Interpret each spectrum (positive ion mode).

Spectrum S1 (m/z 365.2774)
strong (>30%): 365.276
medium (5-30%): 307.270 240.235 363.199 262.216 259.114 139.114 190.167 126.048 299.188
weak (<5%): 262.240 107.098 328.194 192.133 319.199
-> [M+Na]+ of C19H38N2O3: Lauramidopropyl betaine, CCCCCCCCCCCC(=O)NCCC[N+](C)(C)CC(=O)[O-], or an isomer much like it. RT = 280 s

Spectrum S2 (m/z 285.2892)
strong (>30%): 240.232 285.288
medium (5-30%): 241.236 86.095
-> C17H37N2O+; most likely C17H36N2O as [M+H]+. No structure assigned. This scan alone may not settle the call. RT = 284 s.
Candidates for C17H36N2O [M+H]+, with the chance of each: N-[3-(Dimethylamino)propyl]dodecanamide, CCCCCCCCCCCC(=O)NCCCN(C)C, p=9%; N-[2-(dimethylamino)ethyl]tridecanamide, CCCCCCCCCCCCC(=O)NCCN(C)C, p=4%; N-[3-(ethylamino)propyl]dodecanamide, CCCCCCCCCCCC(=O)NCCCNCC, p=3%; something else, p=84%
Peak formulas, by exact mass: 86.095: C5H12N+ loss of C12H25NO; 240.232: C15H30NO+ loss of C2H7N; 285.288: C17H37N2O+ precursor

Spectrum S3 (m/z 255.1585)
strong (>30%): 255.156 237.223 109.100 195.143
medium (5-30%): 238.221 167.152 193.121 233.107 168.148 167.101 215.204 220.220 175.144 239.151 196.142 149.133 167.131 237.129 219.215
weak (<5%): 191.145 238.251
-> Neutral losses: C6H10O4 to 109.100. Fragments with one fitting formula: 149.133 C11H17+. RT = 271 s

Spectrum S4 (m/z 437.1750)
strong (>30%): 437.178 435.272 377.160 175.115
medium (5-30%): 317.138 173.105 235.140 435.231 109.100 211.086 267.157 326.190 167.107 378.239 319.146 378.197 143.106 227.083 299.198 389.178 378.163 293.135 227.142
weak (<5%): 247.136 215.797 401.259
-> Best ion formula, uncertain: C20H30NaO9+. This scan alone may not settle the call. RT = 256 s

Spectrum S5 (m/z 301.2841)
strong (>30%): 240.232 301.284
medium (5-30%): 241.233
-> [M+H]+ of C17H36N2O2; probably lauramidopropyl dimethylamine oxide, CCCCCCCCCCCC(=O)NCCC[N+](C)(C)[O-] or a near isomer. Class: Fatty Acyls. RT = 286 s.
Candidates for C17H36N2O2 [M+H]+, with the chance of each: lauramidopropyl dimethylamine oxide, CCCCCCCCCCCC(=O)NCCC[N+](C)(C)[O-], p=76%; something else, p=24%
Peak formulas, by exact mass: 240.232: C15H30NO+ loss of C2H7NO; 301.284: C17H37N2O2+ precursor

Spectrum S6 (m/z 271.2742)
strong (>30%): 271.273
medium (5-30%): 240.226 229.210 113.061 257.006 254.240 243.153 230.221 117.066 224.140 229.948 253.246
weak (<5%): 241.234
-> Best ion formula, uncertain: C16H35N2O+. This scan alone may not settle the call. RT = 284 s

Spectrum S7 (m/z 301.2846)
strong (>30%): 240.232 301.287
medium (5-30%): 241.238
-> [M+H]+ of C17H36N2O2; probably lauramidopropyl dimethylamine oxide, CCCCCCCCCCCC(=O)NCCC[N+](C)(C)[O-] or a near isomer. Class: Fatty Acyls. RT = 287 s.
Candidates for C17H36N2O2 [M+H]+, with the chance of each: lauramidopropyl dimethylamine oxide, CCCCCCCCCCCC(=O)NCCC[N+](C)(C)[O-], p=76%; something else, p=24%
Peak formulas, by exact mass: 240.232: C15H30NO+ loss of C2H7NO; 301.287: C17H37N2O2+ precursor

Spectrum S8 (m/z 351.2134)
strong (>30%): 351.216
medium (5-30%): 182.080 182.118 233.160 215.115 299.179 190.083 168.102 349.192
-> Best ion formula, uncertain: C20H31O5+. This scan alone may not settle the call. RT = 265 s

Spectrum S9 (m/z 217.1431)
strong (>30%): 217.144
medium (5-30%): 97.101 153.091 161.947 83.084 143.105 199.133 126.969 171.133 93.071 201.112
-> Tentatively azelaic acid monoethyl ester, CCOC(=O)CCCCCCCC(=O)O (C11H20O4, [M+H]+). RT = 257 s.
Candidates for C11H20O4 [M+H]+, with the chance of each: azelaic acid monoethyl ester, CCOC(=O)CCCCCCCC(=O)O, p=52%; something else, p=48%
Peak formulas, by exact mass: 83.084: C6H11+ loss of C5H10O4; 93.071: C7H9+ loss of C4H12O4; 97.101: C7H13+ loss of C4H8O4; 153.091: C9H13O2+ loss of C2H8O2; 199.133: C11H19O3+ loss of H2O; 201.112: C10H17O4+ loss of CH4; 217.144: C11H21O4+ precursor

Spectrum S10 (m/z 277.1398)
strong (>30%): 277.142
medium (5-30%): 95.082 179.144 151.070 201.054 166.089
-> Best ion formula, uncertain: C14H22NaO4+. RT = 270 s

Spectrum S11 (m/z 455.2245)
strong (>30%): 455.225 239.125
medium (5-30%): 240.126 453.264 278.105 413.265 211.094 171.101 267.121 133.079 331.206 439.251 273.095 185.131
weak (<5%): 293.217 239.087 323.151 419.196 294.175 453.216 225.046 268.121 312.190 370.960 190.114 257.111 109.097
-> Best ion formula, uncertain: C21H36NaO9+. RT = 258 s.
Peak formulas, by exact mass: 171.101: C9H15O3+; 211.094: C9H16NaO4+; 239.087: C10H16NaO5+; 239.125: C11H20NaO4+; 455.225: C21H36NaO9+ precursor

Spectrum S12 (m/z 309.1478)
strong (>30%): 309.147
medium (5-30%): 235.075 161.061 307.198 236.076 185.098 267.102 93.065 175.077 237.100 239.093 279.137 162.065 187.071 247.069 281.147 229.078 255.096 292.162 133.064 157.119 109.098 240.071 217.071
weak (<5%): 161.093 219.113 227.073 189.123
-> Best ion formula, uncertain: C20H21O3+. RT = 288 s

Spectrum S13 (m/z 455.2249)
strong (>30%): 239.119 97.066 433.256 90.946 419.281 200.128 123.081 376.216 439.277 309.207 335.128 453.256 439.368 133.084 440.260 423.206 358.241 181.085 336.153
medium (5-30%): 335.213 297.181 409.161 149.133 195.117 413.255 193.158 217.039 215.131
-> Fragments with one fitting formula: 149.133 C11H17+, 123.081 C8H11O+. RT = 259 s

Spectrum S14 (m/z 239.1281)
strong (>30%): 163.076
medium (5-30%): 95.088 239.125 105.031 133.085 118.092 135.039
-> C13H19O4+; most likely C13H18O4 as [M+H]+. No structure assigned. Class: Benzene and substituted derivatives. This scan alone may not settle the call. RT = 248 s.
Candidates for C13H18O4 [M+H]+, with the chance of each: 1-(2-hydroxypropoxy)propan-2-yl benzoate, CC(O)COCC(C)OC(=O)c1ccccc1, p=30%; 3-(3-hydroxypropoxy)propyl benzoate, O=C(OCCCOCCCO)c1ccccc1, p=11%; 2-(2-hydroxypropoxy)propyl benzoate, CC(O)COC(C)COC(=O)c1ccccc1, p=5%; 1-(1-hydroxypropan-2-yloxy)propan-2-yl benzoate, CC(CO)OCC(C)OC(=O)c1ccccc1, p=5%; 2-(1-hydroxypropan-2-yloxy)propyl benzoate, CC(CO)OC(C)COC(=O)c1ccccc1, p=3%; something else, p=46%
Peak formulas, by exact mass: 133.085: C6H13O3+ loss of C7H6O; 163.076: C10H11O2+ loss of C3H8O2; 239.125: C13H19O4+ precursor

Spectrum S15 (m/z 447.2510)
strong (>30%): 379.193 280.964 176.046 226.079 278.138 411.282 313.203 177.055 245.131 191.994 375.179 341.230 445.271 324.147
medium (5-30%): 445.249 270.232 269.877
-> Best ion formula, uncertain: C25H31N6O2+. RT = 255 s

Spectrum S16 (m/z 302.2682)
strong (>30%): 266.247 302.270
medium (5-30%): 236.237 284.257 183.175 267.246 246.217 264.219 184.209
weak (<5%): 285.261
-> Tentatively the lipid SPB 17:1;O3 (C17H35NO3, [M+H]+). RT = 277 s.
Peak formulas, by exact mass: 183.175: C12H23O+ loss of C5H13NO2; 236.237: C16H30N+ loss of CH6O3; 266.247: C17H32NO+ loss of 2 H2O; 284.257: C17H34NO2+ loss of H2O; 302.270: C17H36NO3+ precursor

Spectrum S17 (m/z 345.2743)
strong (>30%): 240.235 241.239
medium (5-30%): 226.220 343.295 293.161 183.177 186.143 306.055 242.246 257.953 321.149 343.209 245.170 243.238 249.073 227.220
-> The ion is C18H37N2O4+. This scan alone may not settle the call. Some main peaks are unassigned, so the spectrum may be mixed. RT = 275 s

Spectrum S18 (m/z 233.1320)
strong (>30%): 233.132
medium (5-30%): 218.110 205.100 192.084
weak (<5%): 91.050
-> Best ion formula, uncertain: C18H17+. This scan alone may not settle the call. RT = 247 s.
Peak formulas, by exact mass: 205.100: C16H13+ loss of C2H4; 233.132: C18H17+ precursor

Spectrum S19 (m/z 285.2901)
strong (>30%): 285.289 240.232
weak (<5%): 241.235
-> C17H37N2O+; most likely C17H36N2O as [M+H]+. No structure assigned. This scan alone may not settle the call. RT = 286 s.
Candidates for C17H36N2O [M+H]+, with the chance of each: N-[3-(Dimethylamino)propyl]dodecanamide, CCCCCCCCCCCC(=O)NCCCN(C)C, p=9%; N-[2-(dimethylamino)ethyl]tridecanamide, CCCCCCCCCCCCC(=O)NCCN(C)C, p=4%; N-[3-(ethylamino)propyl]dodecanamide, CCCCCCCCCCCC(=O)NCCCNCC, p=3%; something else, p=84%
Peak formulas, by exact mass: 240.232: C15H30NO+ loss of C2H7N; 285.289: C17H37N2O+ precursor

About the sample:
Organism or sample type: Homo sapiens
MS platform: maXis
Preparation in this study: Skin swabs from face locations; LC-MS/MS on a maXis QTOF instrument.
Material: facial skin swab
Time: day 14, 0 hours after use
Treatment: Colgate facial cleanser
Title: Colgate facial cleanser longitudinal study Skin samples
Tags: Facial cleanser, skin, temporal
